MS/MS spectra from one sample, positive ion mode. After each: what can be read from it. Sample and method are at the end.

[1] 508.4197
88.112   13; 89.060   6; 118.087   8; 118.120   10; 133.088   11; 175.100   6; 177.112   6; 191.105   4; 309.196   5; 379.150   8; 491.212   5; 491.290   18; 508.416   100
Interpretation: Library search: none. No confident formula. Small ions: 118.087 C5H12NO2+, 89.060 C4H9O2+, 88.112 C5H14N+. Possible markers: 89.060 (polyethylene glycol unit). Retention 177 s.

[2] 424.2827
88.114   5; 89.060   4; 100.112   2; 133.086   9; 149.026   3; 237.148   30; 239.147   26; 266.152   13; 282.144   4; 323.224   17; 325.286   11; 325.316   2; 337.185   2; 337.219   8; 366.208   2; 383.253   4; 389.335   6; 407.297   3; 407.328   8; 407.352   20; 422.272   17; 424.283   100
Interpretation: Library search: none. No confident formula. Small ions: 100.112 C6H14N+, 89.060 C4H9O2+. Retention 179 s.

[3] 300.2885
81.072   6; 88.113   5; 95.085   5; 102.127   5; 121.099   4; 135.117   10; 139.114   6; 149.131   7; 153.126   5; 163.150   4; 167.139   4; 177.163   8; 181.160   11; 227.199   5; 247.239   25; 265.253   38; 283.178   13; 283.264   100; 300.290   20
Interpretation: Probably FA 18:1, C18H34O2, as [M+NH4]+. A better scan would help confirm this. Estimated probability 0.74. Retention 181 s.
Peaks: 95.085 C7H11+; 135.117 C10H15+; 149.131 C11H17+; 153.126 C10H17O+; 265.253 C18H33O+ loss of H2O + NH3; 283.264 C18H35O2+ loss of NH3; 300.290 C18H38NO2+ precursor

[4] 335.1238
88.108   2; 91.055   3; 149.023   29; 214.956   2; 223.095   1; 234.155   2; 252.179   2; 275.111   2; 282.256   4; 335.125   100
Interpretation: [M+Na]+ of C19H20O4; probably Benzyl butyl phthalate, CCCCOC(=O)c1ccccc1C(=O)OCc1ccccc1 or a near isomer. This ion alone may not settle the call. Estimated probability 0.79. Retention 181 s.
Peaks: 91.055 C7H7+; 149.023 C8H5O3+; 335.125 C19H20NaO4+ precursor

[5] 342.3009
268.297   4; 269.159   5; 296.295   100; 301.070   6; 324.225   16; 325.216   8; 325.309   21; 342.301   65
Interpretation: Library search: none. Candidate ion formulas, none certain: C20H40NO3+ (24% of fragment height). Top candidate: [M+H]+ of C20H39NO3. Retention 184 s.

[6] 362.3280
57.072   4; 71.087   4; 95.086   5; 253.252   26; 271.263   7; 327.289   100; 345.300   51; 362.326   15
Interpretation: Probably MG 17:0, C20H40O4, as [M+NH4]+. Estimated probability 0.83. Retention 185 s.
Peaks: 95.086 C7H11+; 253.252 C17H33O+; 271.263 C17H35O2+ loss of C3H9NO2; 327.289 C20H39O3+ loss of H2O + NH3; 345.300 C20H41O4+ loss of NH3; 362.326 C20H44NO4+ precursor

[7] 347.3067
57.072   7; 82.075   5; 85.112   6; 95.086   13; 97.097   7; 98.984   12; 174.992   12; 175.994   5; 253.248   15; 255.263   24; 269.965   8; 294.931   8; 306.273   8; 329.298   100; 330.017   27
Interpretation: Ion formula probably C20H44O2P+. A better scan would help confirm this. Retention 187 s.

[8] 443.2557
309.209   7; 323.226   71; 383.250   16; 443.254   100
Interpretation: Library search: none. Candidate ion formulas, none certain: C22H39N2O5S+ (100% of fragment height). Retention 193 s.

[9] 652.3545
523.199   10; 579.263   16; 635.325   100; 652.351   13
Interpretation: Ion formula probably C34H56NO7P2+. Estimated probability 0.57. Retention 221 s.
Peaks: 523.199 C26H37O7P2+; 579.263 C30H45O7P2+ loss of C4H11N; 635.325 C34H53O7P2+ loss of NH3; 652.351 C34H56NO7P2+ precursor

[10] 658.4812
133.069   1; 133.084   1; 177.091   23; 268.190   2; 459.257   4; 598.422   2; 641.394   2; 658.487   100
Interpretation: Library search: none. Candidate ion formulas, none certain: C35H68N3O6S+ (78% of fragment height). Retention 221 s.

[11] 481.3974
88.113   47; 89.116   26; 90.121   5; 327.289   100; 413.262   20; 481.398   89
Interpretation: Ion formula probably C28H53N2O4+. This ion alone may not settle the call. Estimated probability 0.50. Retention 226 s.
Peaks: 88.113 C5H14N+; 327.289 C20H39O3+; 481.398 C28H53N2O4+ precursor

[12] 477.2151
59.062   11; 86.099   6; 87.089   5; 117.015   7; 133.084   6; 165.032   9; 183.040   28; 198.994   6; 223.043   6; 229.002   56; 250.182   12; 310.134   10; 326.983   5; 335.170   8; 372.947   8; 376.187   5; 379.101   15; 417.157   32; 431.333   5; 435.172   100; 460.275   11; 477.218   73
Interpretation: Ion formula probably C22H39O7P2+. Estimated probability 0.74. Retention 237 s.
Peaks: 165.032 C5H10O4P+; 229.002 C5H11O6P2+; 417.157 C19H31O6P2+ loss of C3H8O; 435.172 C19H33O7P2+ loss of C3H6; 477.218 C22H39O7P2+ precursor

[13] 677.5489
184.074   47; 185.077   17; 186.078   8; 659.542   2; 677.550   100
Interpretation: Probably SM 32:1;O2, C37H75N2O6P, as [M+H]+. The selected precursor is its M+2 isotope peak. Estimated probability 0.87. Retention 303 s.

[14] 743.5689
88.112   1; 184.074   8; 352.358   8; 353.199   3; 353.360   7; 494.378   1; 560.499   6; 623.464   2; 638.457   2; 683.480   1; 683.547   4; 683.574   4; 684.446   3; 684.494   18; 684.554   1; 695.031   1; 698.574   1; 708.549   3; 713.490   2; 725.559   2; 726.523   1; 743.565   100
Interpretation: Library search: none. No confident formula. Precursor loses H2O to 725.559, C2H4O2 to 683.547. Small ions: 88.112 C5H14N+. Retention 305 s.

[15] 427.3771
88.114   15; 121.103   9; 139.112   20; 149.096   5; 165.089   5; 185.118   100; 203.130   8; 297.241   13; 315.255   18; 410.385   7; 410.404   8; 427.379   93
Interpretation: C26H51O4+; most likely C26H50O4 as [M+H]+. No structure assigned. A better scan would help confirm this. Estimated probability 0.84. Retention 315 s.
Structure candidates for C26H50O4 [M+H]+, most likely first: 0.29 Dioctyl sebacate, CCCCCCCCOC(=O)CCCCCCCCC(=O)OCCCCCCCC; 0.06 bis (2ethylhexyl) sebacate, CCCCC(CC)COC(=O)CCCCCCCCC(=O)OCC(CC)CCCC; 0.04 10-O-(2-ethylhexyl) 1-O-octyl decanedioate, CCCCCCCCOC(=O)CCCCCCCCC(=O)OCC(CC)CCCC; 0.03 bis(6-methylheptyl) decanedioate, CC(C)CCCCCOC(=O)CCCCCCCCC(=O)OCCCCCC(C)C; 0.58 not listed
Peaks: 121.103 C9H13+; 139.112 C9H15O+; 149.096 C10H13O+; 185.118 C10H17O3+; 297.241 C18H33O3+; 315.255 C18H35O4+; 427.379 C26H51O4+ precursor

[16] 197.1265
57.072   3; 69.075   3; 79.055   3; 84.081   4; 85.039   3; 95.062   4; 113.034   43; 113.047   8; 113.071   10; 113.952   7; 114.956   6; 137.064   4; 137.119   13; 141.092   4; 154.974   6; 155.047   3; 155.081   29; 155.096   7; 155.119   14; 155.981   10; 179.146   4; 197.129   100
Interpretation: Ion formula probably C10H17N2O2+. A better scan would help confirm this. Estimated probability 0.61. Retention 335 s.
Peaks: 79.055 C6H7+; 84.081 C5H10N+; 85.039 C3H5N2O+; 113.034 C4H5N2O2+ loss of C6H12; 113.071 C5H9N2O+ loss of C5H8O; 141.092 C8H13O2+ loss of C2H4N2; 155.081 C7H11N2O2+ loss of C3H6; 155.119 C8H15N2O+ loss of C2H2O; 197.129 C10H17N2O2+ precursor

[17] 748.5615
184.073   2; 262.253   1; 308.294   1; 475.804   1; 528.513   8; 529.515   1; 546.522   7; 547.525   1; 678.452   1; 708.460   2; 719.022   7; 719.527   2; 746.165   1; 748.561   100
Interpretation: Tentatively the lipid PC O-36:5 (C44H80NO7P, [M+H-H2O]+). A better scan would help confirm this. Estimated probability 0.66. Retention 356 s.
Peaks: 184.073 C5H15NO4P+; 262.253 C18H32N+; 308.294 C20H38NO+; 528.513 C36H66NO+; 546.522 C36H68NO2+; 748.561 C44H79NO6P+ precursor

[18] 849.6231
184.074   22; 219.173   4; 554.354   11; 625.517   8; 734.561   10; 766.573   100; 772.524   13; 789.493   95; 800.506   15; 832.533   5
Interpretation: Ion formula probably C49H87NO8P+. The selected precursor is its M+1 isotope peak. Retention 385 s.

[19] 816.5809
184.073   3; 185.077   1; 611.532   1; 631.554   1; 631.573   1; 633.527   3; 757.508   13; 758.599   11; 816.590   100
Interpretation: Ion formula probably C46H84NNaO7P+. A better scan would help confirm this. Retention 425 s.

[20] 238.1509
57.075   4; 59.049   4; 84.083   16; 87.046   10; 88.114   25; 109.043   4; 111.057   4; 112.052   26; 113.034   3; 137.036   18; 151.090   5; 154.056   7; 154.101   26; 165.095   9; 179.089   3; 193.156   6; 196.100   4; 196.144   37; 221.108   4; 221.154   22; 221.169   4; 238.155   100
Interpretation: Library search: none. No confident formula. Small ions: 59.049 C3H7O+. Retention 446 s.

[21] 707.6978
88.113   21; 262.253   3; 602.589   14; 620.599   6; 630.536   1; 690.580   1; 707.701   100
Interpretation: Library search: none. Candidate ion formulas, none certain: C45H91N2O3+ (56% of fragment height). Small ions: 88.113 C5H14N+. Retention 483 s.

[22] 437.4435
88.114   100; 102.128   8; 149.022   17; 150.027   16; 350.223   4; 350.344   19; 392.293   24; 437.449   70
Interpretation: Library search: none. Candidate ion formulas, none certain: C28H57N2O+ (37% of fragment height). Small ions: 102.128 C6H16N+, 88.114 C5H14N+. Retention 503 s.

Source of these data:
Source: Homo sapiens
Study design: Plasma untargeted metabolomics and lipidomics of scleroderma patients at low or high risk of pulmonary arterial hypertension (PAH) compared with healthy controls. High-risk patients underwent catheterization and were classed as normal, borderline or PAH. Blood was drawn at rest and at peak exercise.
This injection: material: plasma; clinical group: scleroderma with PAH; method: reversed-phase LC-MS, positive mode, QTOF; treatment: rest
Project: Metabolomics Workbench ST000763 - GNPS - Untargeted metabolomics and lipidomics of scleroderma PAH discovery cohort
